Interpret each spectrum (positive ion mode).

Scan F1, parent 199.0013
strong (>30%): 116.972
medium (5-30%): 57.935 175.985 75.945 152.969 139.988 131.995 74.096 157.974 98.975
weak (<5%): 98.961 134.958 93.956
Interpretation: Reads as inorganic or metal-containing ion. Estimated probability 0.80. RT = 754 s Energy setting: 35.

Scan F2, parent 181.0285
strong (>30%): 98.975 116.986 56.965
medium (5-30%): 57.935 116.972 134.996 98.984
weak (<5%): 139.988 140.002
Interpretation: Reads as inorganic or metal-containing ion. Estimated probability 0.80. RT = 755 s Energy setting: 35.

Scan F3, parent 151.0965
strong (>30%): 45.033 [C2H5O+]
medium (5-30%): 89.059 [C4H9O2+ (loss of C2H6O2)]
Interpretation: [M+H]+ of C6H14O4; best candidate, uncertain: Triethylene glycol, OCCOCCOCCO. Estimated probability 0.51. RT = 754 s Energy setting: 35.
Structure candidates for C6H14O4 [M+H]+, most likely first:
  Triethylene glycol, OCCOCCOCCO 0.51
  something else 0.49

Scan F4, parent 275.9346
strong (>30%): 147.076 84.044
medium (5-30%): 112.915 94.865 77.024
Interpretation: No confident formula. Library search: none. RT = 753 s Energy setting: 35.

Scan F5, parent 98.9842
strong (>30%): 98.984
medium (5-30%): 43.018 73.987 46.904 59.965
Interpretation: Reads as inorganic or metal-containing ion. Estimated probability 0.65. RT = 754 s Energy setting: 35.

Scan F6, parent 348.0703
strong (>30%): 136.062 [C5H6N5+ protonated adenine]
medium (5-30%): 97.028 [C5H5O2+]
Interpretation: [M+H]+ of C10H14N5O7P, probably adenosine 5'-monophosphate, Nc1ncnc2c1ncn2C1OC(COP(=O)(O)O)C(O)C1O. Estimated probability 0.79. RT = 754 s Energy setting: 35.
Structure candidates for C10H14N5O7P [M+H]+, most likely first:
  adenosine 5'-monophosphate, Nc1ncnc2c1ncn2C1OC(COP(=O)(O)O)C(O)C1O 0.79
  2'-Adenylic acid, Nc1ncnc2c1ncn2C1OC(CO)C(O)C1OP(=O)(O)O 0.05
  3'-AMP, Nc1ncnc2c1ncn2C1OC(CO)C(OP(=O)(O)O)C1O 0.04
  7-(5-O-phosphono-ribofuranosyl)-7H-purin-2-amine, N=c1nc2ncn(C3OC(COP(=O)(O)O)C(O)C3O)c2c[nH]1 0.03
  something else 0.09

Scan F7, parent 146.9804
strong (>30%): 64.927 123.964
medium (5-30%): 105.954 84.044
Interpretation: Reads as inorganic or metal-containing ion. Estimated probability 0.80. RT = 753 s Energy setting: 35.

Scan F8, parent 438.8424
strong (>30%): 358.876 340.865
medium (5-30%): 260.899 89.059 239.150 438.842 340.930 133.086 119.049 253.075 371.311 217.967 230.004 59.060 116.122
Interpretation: Reads as inorganic or metal-containing ion. Estimated probability 0.80. RT = 755 s Energy setting: 35.

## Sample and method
Species: Homo sapiens
Mass spectrometer: Thermo Orbitrap Fusion Lumos Tribrid
Health: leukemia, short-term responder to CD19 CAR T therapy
Treatment: rapamycin (mTOR inhibitor)
Material: CAR-T cells
Method: HILIC positive mode
Sample metadata: outcome: Short term responders
Study: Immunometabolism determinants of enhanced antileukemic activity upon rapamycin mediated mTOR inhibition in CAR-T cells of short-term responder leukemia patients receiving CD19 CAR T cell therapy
